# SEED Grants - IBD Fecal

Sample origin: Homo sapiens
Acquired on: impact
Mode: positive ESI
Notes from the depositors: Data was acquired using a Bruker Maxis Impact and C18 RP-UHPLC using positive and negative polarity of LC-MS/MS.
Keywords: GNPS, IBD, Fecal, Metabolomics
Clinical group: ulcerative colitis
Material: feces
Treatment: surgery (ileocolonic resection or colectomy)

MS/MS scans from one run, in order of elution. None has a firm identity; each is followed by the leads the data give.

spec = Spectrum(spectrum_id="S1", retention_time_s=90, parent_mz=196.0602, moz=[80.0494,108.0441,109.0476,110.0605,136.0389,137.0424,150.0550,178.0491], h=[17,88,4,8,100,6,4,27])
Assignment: [M+H]+ of C9H9NO4, probably N-Acetyl Mesalazine, CC(=O)Nc1ccc(O)c(C(=O)O)c1. Class: Benzene and substituted derivatives.
Ranked candidates for C9H9NO4 [M+H]+: N-Acetyl Mesalazine, CC(=O)Nc1ccc(O)c(C(=O)O)c1 (0.86); something else (0.14)
Assigned peaks: 80.0494 C5H6N+; 108.0441 C6H6NO+ (C3H4O3 lost); 110.0605 C6H8NO+ (C3H2O3 lost); 136.0389 C7H6NO2+ (C2H4O2 lost); 150.0550 C8H8NO2+ (CH2O2 lost); 178.0491 C9H8NO3+ (H2O lost)

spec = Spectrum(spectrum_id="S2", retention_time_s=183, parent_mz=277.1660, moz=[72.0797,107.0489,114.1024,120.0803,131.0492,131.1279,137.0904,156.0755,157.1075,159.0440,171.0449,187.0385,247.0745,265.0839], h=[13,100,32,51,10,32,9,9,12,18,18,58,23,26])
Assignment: By mass alone: 157.1075 C6H13N4O+, 156.0755 C6H10N3O2+, 120.0803 C8H10N+, 114.1024 C5H12N3+. Often a marker: 120.0803 (phenylalanine immonium); isomers are possible.

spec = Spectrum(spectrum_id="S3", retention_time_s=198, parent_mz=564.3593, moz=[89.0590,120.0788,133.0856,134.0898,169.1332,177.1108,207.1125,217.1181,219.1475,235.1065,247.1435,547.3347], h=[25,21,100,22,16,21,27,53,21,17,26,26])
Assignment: [M+NH4]+ of C24H50O13, probably dodecaethylene glycol, OCCOCCOCCOCCOCCOCCOCCOCCOCCOCCOCCOCCO.

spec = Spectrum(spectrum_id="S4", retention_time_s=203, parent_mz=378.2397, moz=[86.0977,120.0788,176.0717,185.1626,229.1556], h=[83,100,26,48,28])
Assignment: Likely formula C20H31N3O4 ([M+H]+, ion C20H32N3O4+).

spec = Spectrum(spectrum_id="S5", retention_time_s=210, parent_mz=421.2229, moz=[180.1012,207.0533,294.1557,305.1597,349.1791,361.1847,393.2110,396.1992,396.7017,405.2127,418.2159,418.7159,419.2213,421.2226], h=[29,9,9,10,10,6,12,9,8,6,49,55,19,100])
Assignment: Not annotated.

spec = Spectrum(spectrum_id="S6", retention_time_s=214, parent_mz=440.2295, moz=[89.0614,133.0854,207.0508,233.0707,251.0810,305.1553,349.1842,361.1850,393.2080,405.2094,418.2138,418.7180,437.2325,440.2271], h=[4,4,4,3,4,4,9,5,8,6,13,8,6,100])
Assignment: Tentative composition C22H34NO8+. The call may need more than this one scan.

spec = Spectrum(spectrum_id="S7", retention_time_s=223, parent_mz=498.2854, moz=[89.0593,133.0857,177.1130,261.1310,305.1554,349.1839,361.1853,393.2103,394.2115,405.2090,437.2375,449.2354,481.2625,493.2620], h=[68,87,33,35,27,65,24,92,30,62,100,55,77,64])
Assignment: By mass alone: 133.0857 C6H13O3+, 89.0593 C4H9O2+. Often a marker: 133.0857 (polyethylene glycol unit), 89.0593 (polyethylene glycol unit); isomers are possible.

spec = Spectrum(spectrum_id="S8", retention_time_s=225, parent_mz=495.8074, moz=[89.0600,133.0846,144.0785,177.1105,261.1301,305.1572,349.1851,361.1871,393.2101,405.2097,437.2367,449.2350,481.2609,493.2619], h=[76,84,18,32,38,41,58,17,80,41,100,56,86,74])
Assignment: By mass alone: 89.0600 C4H9O2+. Often a marker: 89.0600 (polyethylene glycol unit); isomers are possible.

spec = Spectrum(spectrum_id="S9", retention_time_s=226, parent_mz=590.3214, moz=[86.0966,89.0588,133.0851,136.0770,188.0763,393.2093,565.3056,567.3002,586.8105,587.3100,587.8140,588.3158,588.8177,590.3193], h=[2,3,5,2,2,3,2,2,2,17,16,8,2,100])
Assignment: By mass alone: 89.0588 C4H9O2+, 86.0966 C5H12N+. Often a marker: 89.0588 (polyethylene glycol unit); isomers are possible.

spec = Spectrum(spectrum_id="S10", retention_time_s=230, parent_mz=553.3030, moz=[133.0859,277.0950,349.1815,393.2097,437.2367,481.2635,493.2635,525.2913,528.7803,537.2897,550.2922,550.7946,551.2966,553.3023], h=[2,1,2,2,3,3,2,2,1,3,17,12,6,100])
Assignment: By mass alone: 133.0859 C6H13O3+.

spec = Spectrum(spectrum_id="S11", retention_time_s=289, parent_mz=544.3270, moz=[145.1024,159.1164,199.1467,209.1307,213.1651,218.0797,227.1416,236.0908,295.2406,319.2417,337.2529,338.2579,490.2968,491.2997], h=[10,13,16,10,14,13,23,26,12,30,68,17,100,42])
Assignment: Likely formula C31H45NO7 ([M+H]+, ion C31H46NO7+). Class: Steroids and steroid derivatives.
Ranked candidates for C31H45NO7 [M+H]+: CC(CCC(=O)Nc1ccc(O)c(C(=O)O)c1)C1CCC2C3C(O)CC4CC(O)CCC4(C)C3CC(O)C12C (in silico) (0.19); something else (0.81)
Assigned peaks: 159.1164 C12H15+; 199.1467 C15H19+; 218.0797 C12H12NO3+; 227.1416 C16H19O+; 236.0908 C12H14NO4+; 295.2406 C22H31+; 319.2417 C24H31+; 337.2529 C24H33O+
